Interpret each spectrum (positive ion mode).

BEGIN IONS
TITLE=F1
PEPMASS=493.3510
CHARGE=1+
57.0708 278 C4H9+
59.0613 67
60.0816 12
67.0552 34 C5H7+
71.0864 113 C5H11+
85.1019 191 C6H13+
86.1051 13
88.1130 15
99.1175 16 C7H15+
102.1284 365
103.1319 18
109.1016 59 C8H13+
127.1120 184 C8H15O+
141.1639 17 C10H21+
149.0236 190 C8H5O3+
167.0342 33 C8H7O4+
327.2534 192
328.2566 13
349.2354 116 C19H34NaO4+ (loss of C8H16O2)
350.2386 11
493.3510 999 C27H50NaO6+ precursor
END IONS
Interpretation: The ion is C27H50NaO6+. Estimated probability 0.99. Elutes at 304 s.

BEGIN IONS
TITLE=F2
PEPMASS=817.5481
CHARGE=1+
179.1064 347
184.0739 117 C9H12O4+•
219.1746 999 C15H23O+
220.1778 52
315.0559 37
438.9763 31
520.9705 31
706.4454 34
END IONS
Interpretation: Ion formula probably C48H73N4O7+. A better scan would help confirm this. Estimated probability 0.70. Elutes at 291 s.

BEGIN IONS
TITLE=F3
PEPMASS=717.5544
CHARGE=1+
60.0816 33
86.0971 170 C5H12N+
125.0001 119 C2H6O4P+
184.0736 999 C5H15NO4P+
185.0773 30
264.2694 38
717.5513 74 C39H78N2O7P+ precursor
END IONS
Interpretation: Ion formula probably C39H78N2O7P+. Elutes at 316 s.

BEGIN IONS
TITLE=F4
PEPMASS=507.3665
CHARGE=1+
57.0708 161 C4H9+
59.0613 265
60.0644 9
67.0552 28 C5H7+
71.0863 49 C5H11+
74.0972 16
81.0706 35 C6H9+
88.1128 9
109.1016 33 C8H13+
123.1173 15 C9H15+
127.1121 150 C8H15O+
141.1275 55 C9H17O+
327.2541 64
341.2689 107
342.2723 15
349.2356 42 C19H34NaO4+ (loss of C9H18O2)
363.2513 90 C20H36NaO4+ (loss of C8H16O2)
364.2555 8
507.3666 999 C28H52NaO6+ precursor
END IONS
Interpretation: The ion is C28H52NaO6+. Likely class: Glycerolipids. Estimated probability 0.98. Elutes at 312 s.

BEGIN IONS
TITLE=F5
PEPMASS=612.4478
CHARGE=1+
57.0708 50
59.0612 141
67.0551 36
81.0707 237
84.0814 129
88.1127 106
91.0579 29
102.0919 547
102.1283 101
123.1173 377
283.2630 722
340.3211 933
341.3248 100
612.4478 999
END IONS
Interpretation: Small ions: 123.1173 C9H15+, 102.1283 C6H16N+, 88.1127 C5H14N+, 84.0814 C5H10N+, 81.0707 C6H9+, 59.0612 C2H7N2+, 57.0708 C4H9+. No confident formula. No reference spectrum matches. Elutes at 290 s.

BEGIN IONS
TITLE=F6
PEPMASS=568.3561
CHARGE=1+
57.0707 223 C4H9+
59.0613 775
69.0713 39
88.1129 58
313.8344 50
327.0777 757 C18H16O4P+
383.1407 713 C22H24O4P+ (loss of C12H27N)
384.1441 70
439.2040 999 C26H32O4P+ (loss of C8H19N)
439.2615 73
440.2069 262
495.2676 486 C30H40O4P+ (loss of C4H11N)
496.2670 53
551.3290 670 C34H48O4P+ (loss of NH3)
552.3310 98
END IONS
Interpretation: C34H51NO4P+; most likely C34H47O4P as [M+NH4]+. No structure assigned. Likely class: Organic phosphoric acids and derivatives. Estimated probability 0.89. Elutes at 304 s.
Candidates for C34H47O4P [M+NH4]+, with the chance of each: bis(2,4-ditert-butylphenyl) phenyl phosphate, CC(C)(C)c1ccc(OP(=O)(Oc2ccccc2)Oc2ccc(C(C)(C)C)cc2C(C)(C)C)c(C(C)(C)C)c1, p=44%; CC(C)(C)c1ccc(OP(=O)(Oc2ccc(C(C)(C)C)cc2)Oc2ccc(C(C)(C)C)cc2C(C)(C)C)cc1 (in silico), p=4%; something else, p=52%

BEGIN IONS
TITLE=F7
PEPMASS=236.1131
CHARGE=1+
57.0343 48 C3H5O+ (loss of C6H13NO5)
104.0713 88
113.0602 113 C6H9O2+ (loss of C3H9NO4)
159.0654 999 C7H11O4+ (loss of C2H7NO2)
194.1544 34
219.0483 100
END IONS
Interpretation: [M+NH4]+ of C9H14O6; probably triacetin, CC(=O)OCC(COC(C)=O)OC(C)=O or a near isomer. Estimated probability 0.83. Elutes at 294 s.
Candidates for C9H14O6 [M+NH4]+, with the chance of each: triacetin, CC(=O)OCC(COC(C)=O)OC(C)=O, p=41%; 1,1-diacetyloxypropan-2-yl acetate, CC(=O)OC(C)C(OC(C)=O)OC(C)=O, p=4%; something else, p=55%

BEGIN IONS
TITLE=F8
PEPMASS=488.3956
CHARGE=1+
57.0708 496 C4H9+
67.0551 59 C5H7+
109.1017 123 C8H13+
127.1121 412 C8H15O+
327.2533 999 C19H35O4+ (loss of C8H19NO2)
328.2564 134
END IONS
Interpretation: Ion formula probably C27H54NO6+. Elutes at 292 s.

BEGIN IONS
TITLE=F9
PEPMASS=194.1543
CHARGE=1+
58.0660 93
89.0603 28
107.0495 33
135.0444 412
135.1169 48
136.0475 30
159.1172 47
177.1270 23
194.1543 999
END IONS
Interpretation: C12H20NO+; most likely C12H19NO as [M+H]+. No structure assigned. Elutes at 295 s.

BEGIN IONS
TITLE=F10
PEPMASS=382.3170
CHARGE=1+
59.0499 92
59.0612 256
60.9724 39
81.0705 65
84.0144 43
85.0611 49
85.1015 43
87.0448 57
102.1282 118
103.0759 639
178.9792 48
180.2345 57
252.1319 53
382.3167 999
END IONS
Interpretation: Small ions: 102.1282 C6H16N+, 87.0448 C4H7O2+, 85.1015 C6H13+, 81.0705 C6H9+, 59.0612 C2H7N2+, 59.0499 C3H7O+. Candidate ion formulas, none certain: C20H40N5O2+ 0.10. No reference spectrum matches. Elutes at 303 s.

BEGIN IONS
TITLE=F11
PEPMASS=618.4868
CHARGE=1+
59.0612 55
86.0973 179 C5H12N+
88.1128 34
104.1076 999 C5H14NO+
125.0000 101 C2H6O4P+
184.0735 195 C5H15NO4P+
618.4868 362 C34H69NO6P+ precursor
END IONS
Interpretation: Likely the lipid LPC O-26:2 (C34H68NO6P, [M+H]+). Estimated probability 0.84. Elutes at 291 s.

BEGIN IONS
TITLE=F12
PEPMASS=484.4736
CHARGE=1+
57.0709 148 C4H9+
59.0613 202
70.0659 60
71.0863 133 C5H11+
85.1019 93 C6H13+
88.0765 135
101.0603 63 C5H9O2+
102.0919 92
129.0549 56 C6H9O3+
147.0656 44
228.2324 761 C14H30NO+
229.2363 50
246.2420 41
283.2636 596 C18H35O2+
284.2677 81
297.2427 38
484.4732 999 C30H62NO3+ precursor
END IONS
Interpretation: Ion formula probably C30H62NO3+. Estimated probability 0.66. Elutes at 298 s.

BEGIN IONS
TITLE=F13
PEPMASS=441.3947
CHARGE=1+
53.0381 44 C4H5+
57.0708 449 C4H9+
59.0613 999
71.0863 555 C5H11+
83.0498 115 C5H7O+
85.1019 111 C6H13+
88.1127 145
91.9294 179
101.0604 579 C5H9O2+
111.0448 420 C6H7O2+
129.0549 517 C6H9O3+
147.0655 505 C6H11O4+
164.9219 64
172.8083 58
END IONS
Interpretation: C27H53O4+; most likely C27H52O4 as [M+H]+. No structure assigned. Likely class: Fatty Acyls. Estimated probability 0.90. Elutes at 294 s.
Candidates for C27H52O4 [M+H]+, with the chance of each: CCCCCCCCCCCCCOC(=O)CCCCC(=O)OCCCCCCCC (in silico), p=14%; something else, p=86%

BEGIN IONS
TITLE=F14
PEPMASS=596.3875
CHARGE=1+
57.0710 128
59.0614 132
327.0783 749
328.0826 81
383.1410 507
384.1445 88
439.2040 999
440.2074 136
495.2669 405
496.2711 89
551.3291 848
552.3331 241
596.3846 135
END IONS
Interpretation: Neutral losses: C2H7N to 551.3291. Small ions: 59.0614 C2H7N2+, 57.0710 C4H9+. No confident formula. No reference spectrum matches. Elutes at 299 s.

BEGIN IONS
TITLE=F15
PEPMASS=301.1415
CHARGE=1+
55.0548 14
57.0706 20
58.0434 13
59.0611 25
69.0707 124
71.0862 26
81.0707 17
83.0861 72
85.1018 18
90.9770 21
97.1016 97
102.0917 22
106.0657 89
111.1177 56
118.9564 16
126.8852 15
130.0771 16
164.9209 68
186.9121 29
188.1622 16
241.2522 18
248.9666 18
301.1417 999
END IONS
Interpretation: Small ions: 111.1177 C8H15+, 106.0657 C7H8N+, 97.1016 C7H13+, 85.1018 C6H13+, 83.0861 C6H11+, 81.0707 C6H9+, 71.0862 C5H11+, 69.0707 C5H9+, 59.0611 C2H7N2+, 57.0706 C4H9+, 55.0548 C4H7+. No confident formula. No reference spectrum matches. Elutes at 298 s.

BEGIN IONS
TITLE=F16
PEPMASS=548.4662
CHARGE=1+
59.0612 103
74.0973 31
88.1127 453 C5H14N+
91.9299 32
100.0113 24
102.1284 792 C6H16N+
133.1020 29
145.1009 27
304.0943 25
548.4656 999 C32H63NNaO4+ precursor
END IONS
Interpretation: C32H63NNaO4+; most likely C32H63NO4 as [M+Na]+. No structure assigned. Another ion of the same compound would help confirm this. Estimated probability 0.70. Elutes at 299 s.

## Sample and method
Sample origin: Homo sapiens
Study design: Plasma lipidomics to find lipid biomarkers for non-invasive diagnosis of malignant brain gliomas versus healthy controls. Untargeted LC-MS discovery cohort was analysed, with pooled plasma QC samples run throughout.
Material: plasma
Extract: chloroform/methanol (2:1)
Dataset: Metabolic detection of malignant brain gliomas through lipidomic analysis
